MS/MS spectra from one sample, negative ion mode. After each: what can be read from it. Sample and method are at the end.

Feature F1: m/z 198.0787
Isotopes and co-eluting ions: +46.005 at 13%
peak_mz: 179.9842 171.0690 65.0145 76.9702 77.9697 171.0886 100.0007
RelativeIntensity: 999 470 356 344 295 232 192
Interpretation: The ion is C10H8N5-. This scan alone may not settle the call. Some main peaks are unassigned, so the spectrum may be mixed. Retention time: 1.3 min. CE 77.

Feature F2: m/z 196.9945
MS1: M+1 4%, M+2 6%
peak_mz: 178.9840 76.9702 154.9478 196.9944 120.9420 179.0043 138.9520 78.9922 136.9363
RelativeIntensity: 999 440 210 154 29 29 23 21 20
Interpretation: Likely inorganic or metal-containing ion. Estimated probability 0.80. Retention time: 1.3 min. CE 77.

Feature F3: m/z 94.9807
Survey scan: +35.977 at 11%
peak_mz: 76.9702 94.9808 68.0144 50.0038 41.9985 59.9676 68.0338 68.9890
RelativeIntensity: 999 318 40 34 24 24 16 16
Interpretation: The ion is CH3O3S-. This scan alone may not settle the call. Estimated probability 0.98. Retention time: 1.3 min. CE 77.
Ranked candidates for CH4O3S [M-H]-: Methanesulfonic acid, CS(=O)(=O)O (0.22) | C=S(=O)(O)O (0.05) | hydroxymethanesulfinic acid, O=S(O)CO (0.03) | not listed (0.70)
Peak formulas, by exact mass: m/z 94.9808 CH3O3S- (precursor) | m/z 76.9702 CHO2S- loss of H2O

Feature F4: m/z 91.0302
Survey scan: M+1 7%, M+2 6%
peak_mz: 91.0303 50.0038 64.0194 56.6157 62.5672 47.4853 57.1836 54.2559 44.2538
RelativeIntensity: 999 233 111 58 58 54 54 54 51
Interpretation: Likely formula C5H4N2 ([M-H]-, ion C5H3N2-). Estimated probability 0.98. Retention time: 1.3 min. CE 77.
Ranked candidates for C5H4N2 [M-H]-: Pyrrole-2-carbonitrile, N#Cc1ccc[nH]1 (0.11) | 1H-pyrrole-3-carbonitrile, N#Cc1cc[nH]c1 (0.07) | pent-2-enedinitrile, N#CC=CCC#N (0.03) | not listed (0.79)
Peak formulas, by exact mass: m/z 91.0303 C5H3N2- (precursor) | m/z 64.0194 C4H2N- loss of HCN | m/z 50.0038 C3N- loss of C2H3N

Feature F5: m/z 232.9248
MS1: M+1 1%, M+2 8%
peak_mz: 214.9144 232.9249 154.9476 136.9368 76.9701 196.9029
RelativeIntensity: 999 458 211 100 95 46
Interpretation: Likely inorganic or metal-containing ion. Estimated probability 0.80. Retention time: 1.3 min. CE 77.

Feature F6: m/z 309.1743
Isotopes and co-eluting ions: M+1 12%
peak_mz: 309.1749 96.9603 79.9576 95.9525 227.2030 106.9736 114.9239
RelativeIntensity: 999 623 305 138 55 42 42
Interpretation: [M-H]- of C14H30O5S; probably C12-ae1s (tentative), CCCCCCCCCCCCOCCOS(=O)(=O)O or a near isomer. Class: Organic sulfuric acids and derivatives. Estimated probability 0.78. Retention time: 1.3 min. CE 77.
Ranked candidates for C14H30O5S [M-H]-: C12-ae1s (tentative), CCCCCCCCCCCCOCCOS(=O)(=O)O (0.78) | not listed (0.22)
Peak formulas, by exact mass: m/z 309.1749 C14H29O5S- (precursor) | m/z 96.9603 HO4S-

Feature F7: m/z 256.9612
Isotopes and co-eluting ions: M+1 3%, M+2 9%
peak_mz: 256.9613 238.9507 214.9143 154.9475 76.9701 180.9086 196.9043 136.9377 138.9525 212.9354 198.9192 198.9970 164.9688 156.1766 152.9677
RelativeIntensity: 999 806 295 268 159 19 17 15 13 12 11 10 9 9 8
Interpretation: Likely inorganic or metal-containing ion. Estimated probability 0.80. Retention time: 1.3 min. CE 77.

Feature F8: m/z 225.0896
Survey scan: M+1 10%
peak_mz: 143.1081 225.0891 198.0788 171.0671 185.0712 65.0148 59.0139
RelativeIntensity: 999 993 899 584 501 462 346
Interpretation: Likely formula C11H10N6 ([M-H]-, ion C11H9N6-). This scan alone may not settle the call. Estimated probability 0.88. Retention time: 1.3 min. CE 77.
Peak formulas, by exact mass: m/z 225.0891 C11H9N6- (precursor) | m/z 198.0788 C10H8N5- loss of HCN | m/z 185.0712 C9H7N5-• | m/z 171.0671 C9H7N4- loss of C2H2N2 | m/z 65.0148 C3HN2- loss of C8H8N4

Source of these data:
Acquired on: Thermo Orbitrap Exploris 240
Run type: blank
This injection: material: Bacterial cells
Title: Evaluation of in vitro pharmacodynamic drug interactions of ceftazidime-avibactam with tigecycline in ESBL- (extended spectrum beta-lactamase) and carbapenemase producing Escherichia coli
